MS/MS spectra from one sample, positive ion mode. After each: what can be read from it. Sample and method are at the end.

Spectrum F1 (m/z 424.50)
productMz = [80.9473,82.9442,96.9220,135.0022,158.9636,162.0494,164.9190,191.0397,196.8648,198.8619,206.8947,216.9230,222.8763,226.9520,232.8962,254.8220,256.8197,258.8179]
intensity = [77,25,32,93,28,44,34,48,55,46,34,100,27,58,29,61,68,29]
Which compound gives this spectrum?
Reads as siloxane background ion. A better scan would help confirm this. RT 1.8 min.

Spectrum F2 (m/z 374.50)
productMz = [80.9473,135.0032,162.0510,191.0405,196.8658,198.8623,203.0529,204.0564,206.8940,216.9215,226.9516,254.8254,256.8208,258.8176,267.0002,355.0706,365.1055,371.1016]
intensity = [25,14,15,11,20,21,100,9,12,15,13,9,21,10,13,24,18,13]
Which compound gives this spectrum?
Reads as siloxane background ion. A better scan would help confirm this. RT 1.8 min.

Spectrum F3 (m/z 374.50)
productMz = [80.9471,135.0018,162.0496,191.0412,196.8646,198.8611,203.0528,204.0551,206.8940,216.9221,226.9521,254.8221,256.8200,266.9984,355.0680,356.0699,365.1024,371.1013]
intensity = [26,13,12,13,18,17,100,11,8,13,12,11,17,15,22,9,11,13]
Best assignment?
Reads as siloxane background ion. A better scan would help confirm this. RT 1.8 min.

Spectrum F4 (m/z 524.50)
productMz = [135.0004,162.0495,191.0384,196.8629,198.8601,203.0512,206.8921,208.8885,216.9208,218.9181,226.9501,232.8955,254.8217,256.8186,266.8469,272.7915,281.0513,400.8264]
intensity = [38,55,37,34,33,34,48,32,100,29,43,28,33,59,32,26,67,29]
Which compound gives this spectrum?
Reads as siloxane background ion. A better scan would help confirm this. RT 1.8 min.

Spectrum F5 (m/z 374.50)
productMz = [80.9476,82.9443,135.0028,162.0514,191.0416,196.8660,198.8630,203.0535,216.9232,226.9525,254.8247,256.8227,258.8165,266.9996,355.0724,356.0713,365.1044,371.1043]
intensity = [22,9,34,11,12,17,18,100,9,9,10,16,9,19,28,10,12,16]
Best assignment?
Reads as siloxane background ion. A better scan would help confirm this. RT 1.8 min.

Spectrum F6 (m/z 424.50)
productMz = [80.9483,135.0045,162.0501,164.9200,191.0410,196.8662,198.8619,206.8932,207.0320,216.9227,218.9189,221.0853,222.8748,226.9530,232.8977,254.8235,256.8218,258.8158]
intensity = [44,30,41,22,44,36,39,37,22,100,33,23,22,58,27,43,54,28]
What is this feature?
Reads as siloxane background ion. A better scan would help confirm this. RT 1.8 min.

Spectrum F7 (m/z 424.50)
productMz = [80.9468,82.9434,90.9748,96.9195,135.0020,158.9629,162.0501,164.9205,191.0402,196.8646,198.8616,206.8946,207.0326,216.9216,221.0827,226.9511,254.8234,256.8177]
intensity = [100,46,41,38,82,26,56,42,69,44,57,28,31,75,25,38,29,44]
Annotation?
Reads as siloxane background ion. A better scan would help confirm this. RT 1.8 min.

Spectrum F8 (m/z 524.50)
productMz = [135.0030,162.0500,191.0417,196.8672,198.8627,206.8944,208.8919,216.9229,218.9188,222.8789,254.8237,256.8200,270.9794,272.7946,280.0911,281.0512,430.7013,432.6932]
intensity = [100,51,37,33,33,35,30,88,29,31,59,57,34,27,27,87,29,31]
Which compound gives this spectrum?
Reads as siloxane background ion. A better scan would help confirm this. RT 1.8 min.

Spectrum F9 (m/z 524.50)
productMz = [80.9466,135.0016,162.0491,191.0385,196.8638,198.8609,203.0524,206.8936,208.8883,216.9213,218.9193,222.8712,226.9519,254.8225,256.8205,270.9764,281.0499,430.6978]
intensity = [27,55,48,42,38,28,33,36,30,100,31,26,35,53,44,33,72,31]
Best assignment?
Reads as siloxane background ion. A better scan would help confirm this. RT 1.8 min.

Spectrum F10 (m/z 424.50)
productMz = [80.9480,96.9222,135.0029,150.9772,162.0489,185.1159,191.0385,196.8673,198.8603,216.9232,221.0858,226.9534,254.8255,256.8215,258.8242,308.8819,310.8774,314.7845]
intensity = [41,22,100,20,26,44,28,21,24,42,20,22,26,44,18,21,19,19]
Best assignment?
Reads as siloxane background ion. A better scan would help confirm this. RT 1.9 min.

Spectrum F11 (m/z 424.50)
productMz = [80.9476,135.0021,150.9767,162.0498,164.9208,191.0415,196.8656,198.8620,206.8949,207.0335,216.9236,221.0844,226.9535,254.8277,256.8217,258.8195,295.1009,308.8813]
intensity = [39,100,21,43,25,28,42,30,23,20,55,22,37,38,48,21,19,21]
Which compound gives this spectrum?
Reads as siloxane background ion. A better scan would help confirm this. RT 1.8 min.

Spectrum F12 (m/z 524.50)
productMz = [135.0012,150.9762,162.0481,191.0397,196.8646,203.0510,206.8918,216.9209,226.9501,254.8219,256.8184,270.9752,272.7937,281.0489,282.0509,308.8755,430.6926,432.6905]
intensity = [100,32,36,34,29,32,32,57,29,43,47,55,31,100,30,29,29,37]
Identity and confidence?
Reads as siloxane background ion. A better scan would help confirm this. RT 1.9 min.

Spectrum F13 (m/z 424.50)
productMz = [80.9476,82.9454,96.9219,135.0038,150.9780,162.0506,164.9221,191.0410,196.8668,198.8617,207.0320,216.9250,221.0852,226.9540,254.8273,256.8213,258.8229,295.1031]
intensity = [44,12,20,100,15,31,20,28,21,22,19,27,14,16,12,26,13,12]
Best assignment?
Reads as siloxane background ion. A better scan would help confirm this. RT 1.9 min.

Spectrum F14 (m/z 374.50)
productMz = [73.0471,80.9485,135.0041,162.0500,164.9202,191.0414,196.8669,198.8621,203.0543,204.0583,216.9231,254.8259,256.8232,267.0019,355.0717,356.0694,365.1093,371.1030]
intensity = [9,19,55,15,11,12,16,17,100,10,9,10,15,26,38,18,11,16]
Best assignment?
Reads as siloxane background ion. A better scan would help confirm this. RT 1.9 min.

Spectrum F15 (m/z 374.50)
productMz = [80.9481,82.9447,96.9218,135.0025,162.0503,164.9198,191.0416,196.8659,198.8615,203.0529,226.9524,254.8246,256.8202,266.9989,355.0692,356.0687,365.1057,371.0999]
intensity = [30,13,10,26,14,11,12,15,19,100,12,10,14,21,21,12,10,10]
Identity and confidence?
Reads as siloxane background ion. A better scan would help confirm this. RT 1.8 min.

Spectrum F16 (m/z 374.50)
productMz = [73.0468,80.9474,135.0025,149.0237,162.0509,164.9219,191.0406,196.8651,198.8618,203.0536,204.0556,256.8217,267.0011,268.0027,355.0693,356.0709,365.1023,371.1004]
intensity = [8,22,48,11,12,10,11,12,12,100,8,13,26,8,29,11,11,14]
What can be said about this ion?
Reads as siloxane background ion. A better scan would help confirm this. RT 1.9 min.

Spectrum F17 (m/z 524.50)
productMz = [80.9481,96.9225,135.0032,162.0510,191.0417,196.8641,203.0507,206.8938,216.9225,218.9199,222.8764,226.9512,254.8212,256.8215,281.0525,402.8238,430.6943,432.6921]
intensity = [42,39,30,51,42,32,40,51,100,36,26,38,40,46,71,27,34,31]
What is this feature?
Reads as siloxane background ion. A better scan would help confirm this. RT 1.8 min.

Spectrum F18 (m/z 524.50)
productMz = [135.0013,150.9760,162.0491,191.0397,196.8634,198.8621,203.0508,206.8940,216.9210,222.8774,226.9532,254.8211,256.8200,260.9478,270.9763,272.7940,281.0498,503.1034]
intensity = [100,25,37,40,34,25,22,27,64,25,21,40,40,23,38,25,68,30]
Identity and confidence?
Reads as siloxane background ion. A better scan would help confirm this. RT 1.8 min.

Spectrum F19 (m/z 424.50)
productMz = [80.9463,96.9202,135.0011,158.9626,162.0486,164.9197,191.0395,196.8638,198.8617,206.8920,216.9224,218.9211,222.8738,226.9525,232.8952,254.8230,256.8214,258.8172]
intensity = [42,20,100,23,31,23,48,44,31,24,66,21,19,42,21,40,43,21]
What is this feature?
Reads as siloxane background ion. A better scan would help confirm this. RT 1.8 min.

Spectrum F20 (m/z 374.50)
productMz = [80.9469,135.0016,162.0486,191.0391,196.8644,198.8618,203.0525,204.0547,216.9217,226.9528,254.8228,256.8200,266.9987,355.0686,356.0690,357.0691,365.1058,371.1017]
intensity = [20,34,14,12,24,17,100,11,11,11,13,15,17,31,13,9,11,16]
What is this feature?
Reads as siloxane background ion. A better scan would help confirm this. RT 1.8 min.

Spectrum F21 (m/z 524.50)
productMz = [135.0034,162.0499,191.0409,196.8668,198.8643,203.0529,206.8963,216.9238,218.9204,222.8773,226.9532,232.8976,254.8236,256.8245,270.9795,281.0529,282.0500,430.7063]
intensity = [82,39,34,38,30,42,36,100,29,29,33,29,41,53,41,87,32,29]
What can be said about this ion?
Reads as siloxane background ion. A better scan would help confirm this. RT 1.8 min.

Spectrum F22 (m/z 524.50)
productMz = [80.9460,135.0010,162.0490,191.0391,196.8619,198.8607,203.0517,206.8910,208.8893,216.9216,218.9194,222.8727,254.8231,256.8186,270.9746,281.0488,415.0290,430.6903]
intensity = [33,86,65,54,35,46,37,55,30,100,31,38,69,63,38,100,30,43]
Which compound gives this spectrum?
Reads as siloxane background ion. A better scan would help confirm this. RT 1.8 min.

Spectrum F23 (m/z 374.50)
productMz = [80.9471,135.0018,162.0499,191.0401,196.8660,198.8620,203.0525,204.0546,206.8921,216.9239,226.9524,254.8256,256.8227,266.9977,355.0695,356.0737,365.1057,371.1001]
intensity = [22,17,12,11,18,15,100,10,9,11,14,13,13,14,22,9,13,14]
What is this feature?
Reads as siloxane background ion. A better scan would help confirm this. RT 1.8 min.

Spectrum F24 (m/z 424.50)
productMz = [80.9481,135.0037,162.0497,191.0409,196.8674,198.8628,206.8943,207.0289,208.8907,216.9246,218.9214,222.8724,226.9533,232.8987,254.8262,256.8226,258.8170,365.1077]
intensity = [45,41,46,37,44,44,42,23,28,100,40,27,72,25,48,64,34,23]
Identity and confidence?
Reads as siloxane background ion. A better scan would help confirm this. RT 1.8 min.

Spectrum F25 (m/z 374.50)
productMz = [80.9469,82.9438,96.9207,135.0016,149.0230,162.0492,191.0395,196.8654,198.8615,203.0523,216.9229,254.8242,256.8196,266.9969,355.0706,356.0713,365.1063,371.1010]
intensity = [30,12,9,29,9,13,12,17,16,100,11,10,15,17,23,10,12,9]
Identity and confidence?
Reads as siloxane background ion. A better scan would help confirm this. RT 1.8 min.

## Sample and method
Source: Homo sapiens
Acquired on: TripleTOF 5600+
Method: SWATH positive mode
Material: serum
Clinical group: NASH with hepatocellular carcinoma
Data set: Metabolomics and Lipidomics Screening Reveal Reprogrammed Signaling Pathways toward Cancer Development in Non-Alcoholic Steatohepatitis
